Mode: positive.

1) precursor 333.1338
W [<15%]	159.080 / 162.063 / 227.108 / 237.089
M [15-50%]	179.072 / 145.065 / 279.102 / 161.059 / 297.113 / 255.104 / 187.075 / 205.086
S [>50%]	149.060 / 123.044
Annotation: Ion formula probably C18H21O6+. Retention 187 s.
Fragment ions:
- 123.044 C7H7O2+
- 145.065 C10H9O+
- 149.060 C9H9O2+
- 159.080 C11H11O+
- 161.059 C10H9O2+
- 187.075 C12H11O2+
- 205.086 C12H13O3+
- 279.102 C18H15O3+

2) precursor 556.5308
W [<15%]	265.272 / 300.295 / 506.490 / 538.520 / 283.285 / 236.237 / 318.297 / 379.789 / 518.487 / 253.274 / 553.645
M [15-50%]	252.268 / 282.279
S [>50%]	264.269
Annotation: Tentatively the lipid Cer 34:0;O3 (C34H69NO4, [M+H]+). This spectrum alone may not be enough to confirm it. Retention 630 s.
Fragment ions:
- 236.237 C16H30N+
- 252.268 C17H34N+
- 264.269 C18H34N+
- 282.279 C18H36NO+
- 538.520 C34H68NO3+

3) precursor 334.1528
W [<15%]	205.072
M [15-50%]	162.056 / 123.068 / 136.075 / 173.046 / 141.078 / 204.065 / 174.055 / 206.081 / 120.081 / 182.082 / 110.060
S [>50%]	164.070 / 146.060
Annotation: Fragments with one fitting formula: 120.081 C8H10N+, 110.060 C6H8NO+. Commonly read as 120.081 (phenylalanine immonium), though other structures fit. No confident formula. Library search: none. Retention 197 s.

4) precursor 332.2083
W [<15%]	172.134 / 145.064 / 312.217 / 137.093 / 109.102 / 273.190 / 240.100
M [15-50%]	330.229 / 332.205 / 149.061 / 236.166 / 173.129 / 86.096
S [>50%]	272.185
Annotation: Fragments with one fitting formula: 109.102 C8H13+. No confident formula. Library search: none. Retention 189 s.

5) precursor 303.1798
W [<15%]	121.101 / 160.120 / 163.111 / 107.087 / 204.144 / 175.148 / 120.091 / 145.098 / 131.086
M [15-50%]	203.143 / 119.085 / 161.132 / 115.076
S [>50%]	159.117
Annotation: Ion C15H27O6+, likely [M+H]+ of C15H26O6; structure open. Retention 206 s.
Fragment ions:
- 115.076 C6H11O2+
- 119.085 C9H11+
- 121.101 C9H13+
- 131.086 C10H11+
- 159.117 C12H15+
- 161.132 C12H17+
- 163.111 C11H15O+
- 175.148 C13H19+
- 203.143 C14H19O+

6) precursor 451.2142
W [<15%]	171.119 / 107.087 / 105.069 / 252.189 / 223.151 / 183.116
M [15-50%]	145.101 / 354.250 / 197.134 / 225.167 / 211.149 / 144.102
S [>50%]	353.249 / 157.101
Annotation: Fragments with one fitting formula: 157.101 C12H13+, 145.101 C11H13+, 144.102 C7H14NO2+, 105.069 C8H9+. No confident formula. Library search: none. Retention 274 s.

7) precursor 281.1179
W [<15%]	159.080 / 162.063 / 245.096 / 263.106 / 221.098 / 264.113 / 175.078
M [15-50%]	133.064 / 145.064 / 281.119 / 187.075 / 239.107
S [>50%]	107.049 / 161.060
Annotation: Ion formula C18H17O3+; adduct and structure open. Retention 220 s.
Fragment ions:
- 107.049 C7H7O+
- 133.064 C9H9O+
- 145.064 C10H9O+
- 159.080 C11H11O+
- 161.060 C10H9O2+
- 187.075 C12H11O2+
- 239.107 C16H15O2+
- 245.096 C18H13O+
- 263.106 C18H15O2+
- 281.119 C18H17O3+ precursor
Structure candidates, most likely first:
- Enterolactone, O=C1OCC(Cc2cccc(O)c2)C1Cc1cccc(O)c1 as [M+H-H2O]+, p=24%
- O=CC(=Cc1ccc(O)cc1)CC=Cc1ccc(O)cc1 as [M+H]+, p=9%
- something else, p=67%

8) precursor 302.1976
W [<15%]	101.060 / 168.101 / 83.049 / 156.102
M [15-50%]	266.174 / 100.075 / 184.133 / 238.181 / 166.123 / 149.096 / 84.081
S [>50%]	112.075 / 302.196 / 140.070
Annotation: Ion C15H28NO5+, likely [M+H]+ of C15H27NO5; structure open. Retention 184 s.
Fragment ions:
- 83.049 C5H7O+
- 84.081 C5H10N+
- 100.075 C5H10NO+
- 101.060 C5H9O2+
- 112.075 C6H10NO+
- 140.070 C7H10NO2+
- 149.096 C10H13O+
- 156.102 C8H14NO2+
- 166.123 C10H16NO+
- 168.101 C9H14NO2+
- 184.133 C10H18NO2+
- 238.181 C14H24NO2+
- 266.174 C15H24NO3+
- 302.196 C15H28NO5+ precursor

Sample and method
Organism or sample type: Acinonyx jubatus
Instrument: maXis
Preparation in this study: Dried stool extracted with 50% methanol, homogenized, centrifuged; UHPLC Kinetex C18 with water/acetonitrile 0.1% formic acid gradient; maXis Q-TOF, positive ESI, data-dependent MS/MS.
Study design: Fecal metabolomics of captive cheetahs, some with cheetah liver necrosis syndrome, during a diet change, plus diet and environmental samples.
This injection: material: feces; time: day 13 of diet change; health: healthy
Title: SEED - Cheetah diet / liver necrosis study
Keywords: cheetah, liver, diet, food, fecal
Repository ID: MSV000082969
